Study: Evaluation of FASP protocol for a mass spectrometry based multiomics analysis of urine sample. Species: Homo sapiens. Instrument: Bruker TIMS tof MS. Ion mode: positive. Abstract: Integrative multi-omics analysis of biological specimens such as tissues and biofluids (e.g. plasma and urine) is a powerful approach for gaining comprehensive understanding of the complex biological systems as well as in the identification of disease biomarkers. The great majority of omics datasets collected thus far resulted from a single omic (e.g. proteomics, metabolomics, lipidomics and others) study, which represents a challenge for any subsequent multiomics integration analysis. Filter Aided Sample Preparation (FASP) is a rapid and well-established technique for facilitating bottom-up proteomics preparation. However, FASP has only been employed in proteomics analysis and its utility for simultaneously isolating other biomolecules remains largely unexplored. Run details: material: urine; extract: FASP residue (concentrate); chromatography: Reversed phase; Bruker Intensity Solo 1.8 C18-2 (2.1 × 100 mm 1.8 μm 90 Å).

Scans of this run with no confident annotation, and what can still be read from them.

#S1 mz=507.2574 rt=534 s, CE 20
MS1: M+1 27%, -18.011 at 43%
over 60%: 277.2152 [C18H29O2+]	330.1732	331.2251 [C21H31O3+ loss of C6H8O6]
25 to 60%: 43.0172 [C2H3O+]	55.0549 [C4H7+]	67.0537 [C5H7+]	105.0690 [C8H9+]	113.0208	147.0457	147.0798 [C10H11O+]	149.1314 [C11H17+]	156.0948	161.0613	201.0904 [C13H13O2+]	215.1030	285.2191 [C20H29O+]	295.2045 [C21H27O+]	329.1757	449.2519 [C25H37O7+ loss of C2H2O2]	489.2465 [C27H37O8+ loss of H2O]	507.2642
5 to 25%: 147.1117	168.1389	177.1263 [C12H17O+]	180.0986	195.0648 [C10H11O4+]	295.2246 [C18H31O3+]	314.2170
Annotation: Best ion formula, uncertain: C27H39O9+. Another ion of the same compound would help confirm this.

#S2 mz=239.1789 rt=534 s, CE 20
over 60%: 41.0383 [C3H5+ loss of C15H18]	53.0387 [C4H5+ loss of C14H18]	129.0688 [C10H9+ loss of C8H14]	141.0695 [C11H9+ loss of C7H14]	183.1167 [C14H15+ loss of C4H8]
25 to 60%: 42.0337	45.0338	55.0550 [C4H7+ loss of C14H16]	57.0698 [C4H9+ loss of C14H14]	79.0543 [C6H7+ loss of C12H16]	81.0336	137.0751	142.0751
5 to 25%: 43.0545 [C3H7+ loss of C15H16]	44.0184	56.0205	56.0478	58.0642	59.0485	67.0532 [C5H7+ loss of C13H16]	85.1006 [C6H13+ loss of C12H10]	91.0538 [C7H7+ loss of C11H16]	106.0714	117.0594	145.1002 [C11H13+ loss of C7H10]	155.0864	167.0852 [C13H11+ loss of C5H12]	211.1490
Annotation: Best ion formula, uncertain: C18H23+. Another ion of the same compound would help confirm this. The spectrum may be mixed.

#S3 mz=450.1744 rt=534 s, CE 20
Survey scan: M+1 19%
over 60%: 274.1430 [C16H20NO3+ loss of C6H8O6]
25 to 60%: 189.0539 [C11H9O3+]	450.1734 [C22H28NO9+ (precursor)]
5 to 25%: 41.0381 [C3H5+]	43.0174 [C2H3O+]	55.0535 [C4H7+]	61.0396	115.0528 [C9H7+]	123.0430 [C7H7O2+]	141.0147	143.0485 [C10H7O+]	147.0437 [C9H7O2+]	151.0964 [C6H15O4+]	152.1053	161.0602	161.1331	190.0554	197.1879	203.1403	221.1556	239.1648	255.2100 [C19H27+ loss of C3HNO9]	273.1467 [C17H21O3+ loss of C5H7NO6]	275.1210	275.1443	276.1603	277.1640	288.1582 [C17H22NO3+ loss of C5H6O6]
Annotation: Best ion formula, uncertain: C22H28NO9+.
Ranked candidates for C22H27NO9 [M+H]+: O=C(O)C1OC(Oc2cc(C=CC=CC(=O)N3CCCCC3)ccc2O)C(O)C(O)C1O 5% | O=C(O)C1OC(Oc2ccc3c4c2OC2C(O)CCC5C(C3)NCCC452)C(O)C(O)C1O 4% | CN1CCC23C=CC(O)CC2Oc2c(OC4OC(C(=O)O)C(O)C(O)C4O)ccc(c23)C1 3% | not listed 88%

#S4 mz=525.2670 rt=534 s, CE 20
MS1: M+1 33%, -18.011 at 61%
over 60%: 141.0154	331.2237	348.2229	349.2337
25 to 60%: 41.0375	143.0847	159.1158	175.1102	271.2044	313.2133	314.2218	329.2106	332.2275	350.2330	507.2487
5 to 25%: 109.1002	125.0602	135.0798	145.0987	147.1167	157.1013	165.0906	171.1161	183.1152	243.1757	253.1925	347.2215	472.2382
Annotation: Small ions: 171.1161 C13H15+, 165.0906 C10H13O2+, 159.1158 C12H15+, 147.1167 C11H15+, 143.0847 C11H11+, 135.0798 C9H11O+, 109.1002 C8H13+. No confident formula. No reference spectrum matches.

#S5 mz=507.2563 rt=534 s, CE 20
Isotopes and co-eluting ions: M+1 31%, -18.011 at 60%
over 60%: 277.2156 [C18H29O2+]	330.1775	331.2252 [C21H31O3+ loss of C6H8O6]
25 to 60%: 43.0167 [C2H3O+]	67.0545 [C5H7+]	81.0702 [C6H9+]	105.0668	107.0840	147.0435 [C9H7O2+]	161.1306	175.1119 [C12H15O+]	233.1304	249.1830 [C16H25O2+]	253.1933 [C19H25+]	255.2092 [C19H27+]	295.2260 [C18H31O3+]	313.1726	313.2188	315.2315 [C21H31O2+ loss of C6H8O7]	329.1735 [C20H25O4+ loss of C7H14O5]	331.1785	332.1857	332.2286	334.1987
5 to 25%: 71.0109	133.1007 [C10H13+]	148.1192	311.1618 [C20H23O3+ loss of C7H16O6]
Annotation: Best ion formula, uncertain: C27H39O9+.

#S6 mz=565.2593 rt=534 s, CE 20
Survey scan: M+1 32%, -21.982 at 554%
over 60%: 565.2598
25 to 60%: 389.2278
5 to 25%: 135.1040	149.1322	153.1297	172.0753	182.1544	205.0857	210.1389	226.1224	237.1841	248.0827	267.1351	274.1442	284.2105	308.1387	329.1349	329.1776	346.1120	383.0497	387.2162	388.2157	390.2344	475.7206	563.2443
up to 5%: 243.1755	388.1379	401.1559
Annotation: Best ion formula, uncertain: C27H42NaO11+.

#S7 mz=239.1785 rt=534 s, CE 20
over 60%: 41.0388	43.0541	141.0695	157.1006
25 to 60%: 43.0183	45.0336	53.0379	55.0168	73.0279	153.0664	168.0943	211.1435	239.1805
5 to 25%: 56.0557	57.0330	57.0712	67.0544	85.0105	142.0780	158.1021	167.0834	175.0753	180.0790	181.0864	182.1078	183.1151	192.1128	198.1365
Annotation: Candidate ion formulas, none certain: C18H23+ (39% of fragment height). If C18H23+: assigned ions: 157.1006 C12H13+, 141.0695 C11H9+, 67.0544 C5H7+, 53.0379 C4H5+, 43.0541 C3H7+, 41.0388 C3H5+. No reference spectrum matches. The spectrum may be mixed.

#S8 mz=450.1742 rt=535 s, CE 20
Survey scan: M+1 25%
over 60%: 274.1436 [C16H20NO3+ loss of C6H8O6]
25 to 60%: 189.0540 [C11H9O3+]	450.1733 [C22H28NO9+ (precursor)]
5 to 25%: 43.0544 [C3H7+]	45.0338 [C2H5O+]	61.0411	112.0768	113.0760	114.0490	115.0531 [C9H7+]	127.0770	147.0424	152.1064 [C9H14NO+]	161.0603	175.1468 [C13H19+]	190.0586	221.1519 [C14H21O2+]	239.1642 [C14H23O3+]	240.1664	259.1296	274.1172	275.1453
up to 5%: 105.0696 [C8H9+]	107.0885	109.0989	189.1141	200.1527	217.0502
Annotation: Best ion formula, uncertain: C22H28NO9+.
Ranked candidates for C22H27NO9 [M+H]+: O=C(O)C1OC(Oc2ccc3c4c2OC2C(O)CCC5C(C3)NCCC452)C(O)C(O)C1O 7% | O=C(O)C1OC(Oc2cc(C=CC=CC(=O)N3CCCCC3)ccc2O)C(O)C(O)C1O 7% | CN1CCC23C=CC(O)CC2Oc2c(OC4OC(C(=O)O)C(O)C(O)C4O)ccc(c23)C1 5% | not listed 81%

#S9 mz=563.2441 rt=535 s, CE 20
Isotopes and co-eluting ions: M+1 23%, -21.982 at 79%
over 60%: 387.2134 [C21H32NaO5+ loss of C6H8O6]	563.2430 [C27H40NaO11+ (precursor)]
25 to 60%: 199.0208 [C6H8NaO6+]	389.2304 [C23H33O5+ loss of C4H7NaO6]
5 to 25%: 107.0841	119.0494 [C8H7O+]	157.1014 [C12H13+]	162.9985	228.1028	235.1635	245.1894 [C17H25O+]	253.0678 [C10H14NaO6+]	255.2083	270.1953 [C17H27NaO+•]	312.2219	329.1757	329.2062 [C19H30NaO3+]	333.2371	351.1565 [C20H24NaO4+]	367.2835	382.2964	386.1965	386.2889	388.2155	390.2292	410.1352	487.1892	527.9182
Annotation: Best ion formula, uncertain: C27H40NaO11+. A better scan would help confirm this.

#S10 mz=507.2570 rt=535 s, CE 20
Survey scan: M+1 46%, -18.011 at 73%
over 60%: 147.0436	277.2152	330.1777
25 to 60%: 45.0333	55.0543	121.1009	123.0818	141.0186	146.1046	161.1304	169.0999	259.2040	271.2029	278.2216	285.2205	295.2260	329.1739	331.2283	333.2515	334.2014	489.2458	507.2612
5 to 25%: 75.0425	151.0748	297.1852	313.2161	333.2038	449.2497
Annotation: Mass differences fit H2O to 489.2458. Small ions: 169.0999 C13H13+, 121.1009 C9H13+, 55.0543 C4H7+, 45.0333 C2H5O+. No confident formula. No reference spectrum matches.

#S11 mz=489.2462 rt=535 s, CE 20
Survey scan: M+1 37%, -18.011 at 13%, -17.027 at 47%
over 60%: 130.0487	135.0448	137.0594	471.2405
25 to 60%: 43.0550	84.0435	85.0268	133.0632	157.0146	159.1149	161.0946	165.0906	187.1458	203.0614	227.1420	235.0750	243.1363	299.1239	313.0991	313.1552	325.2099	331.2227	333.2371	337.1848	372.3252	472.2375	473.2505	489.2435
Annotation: Best ion formula, uncertain: C27H37O8+. Possibly formed in the source.

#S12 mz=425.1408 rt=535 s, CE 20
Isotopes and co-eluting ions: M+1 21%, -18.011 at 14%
over 60%: 189.0877 [C10H14NaO2+]	249.1089 [C12H18NaO4+ loss of C6H8O6]	347.2210	365.1185 [C16H22NaO8+ loss of C2H4O2]
25 to 60%: 61.0396	251.1260 [C14H19O4+ loss of C4H7NaO6]
5 to 25%: 42.0417	43.0186 [C2H3O+]	59.0496 [C3H7O+]	69.0335 [C4H5O+]	73.0270	81.0338 [C5H5O+]	93.0702 [C7H9+]	124.0566	142.0739	165.1293	171.1734 [C11H23O+]	172.1089	173.0949 [C12H13O+]	202.9962	207.1001 [C12H15O3+]	213.1613	237.1251	248.0721	248.1017 [C12H17NaO4+•]	250.1440	311.2031	329.2058
Annotation: Best ion formula, uncertain: C18H26NaO10+. A better scan would help confirm this.

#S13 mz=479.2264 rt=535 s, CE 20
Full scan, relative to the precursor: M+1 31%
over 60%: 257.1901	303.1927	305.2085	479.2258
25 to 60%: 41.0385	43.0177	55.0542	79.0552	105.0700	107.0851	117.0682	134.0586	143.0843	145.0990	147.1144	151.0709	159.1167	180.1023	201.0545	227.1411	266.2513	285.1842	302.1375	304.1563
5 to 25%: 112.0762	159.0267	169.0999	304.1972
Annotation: Best ion formula, uncertain: C25H35O9+. A better scan would help confirm this.

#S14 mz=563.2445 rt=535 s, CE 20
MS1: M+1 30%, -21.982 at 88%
over 60%: 563.2452 [C27H40NaO11+ (precursor)]
25 to 60%: 387.2127 [C21H32NaO5+ loss of C6H8O6]
5 to 25%: 41.0389 [C3H5+]	61.0111	99.0431 [C5H7O2+]	109.0657	141.0176 [C6H5O4+]	157.1014 [C12H13+]	161.0965	166.0854	187.1478 [C14H19+]	191.0689 [C11H11O3+]	197.1318 [C15H17+]	200.0285	241.0766	284.1651	297.2203 [C21H29O+]	298.2235	331.1348 [C13H24NaO8+]	333.2303	343.1020 [C15H19O9+]	368.1843	370.2580	386.2052 [C21H31NaO5+•]	388.2153	389.1929	389.2280 [C21H34NaO5+ loss of C6H6O6]	405.2168
Annotation: Best ion formula, uncertain: C27H40NaO11+. A better scan would help confirm this.

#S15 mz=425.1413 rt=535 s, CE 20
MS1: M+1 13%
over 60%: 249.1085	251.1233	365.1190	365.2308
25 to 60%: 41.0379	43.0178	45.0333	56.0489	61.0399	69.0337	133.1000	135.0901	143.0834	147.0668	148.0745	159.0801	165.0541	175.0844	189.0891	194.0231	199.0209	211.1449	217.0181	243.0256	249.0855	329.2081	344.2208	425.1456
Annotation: Small ions: 133.1000 C10H13+, 69.0337 C4H5O+, 56.0489 C3H6N+, 45.0333 C2H5O+, 43.0178 C2H3O+, 41.0379 C3H5+. No confident formula. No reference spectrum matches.
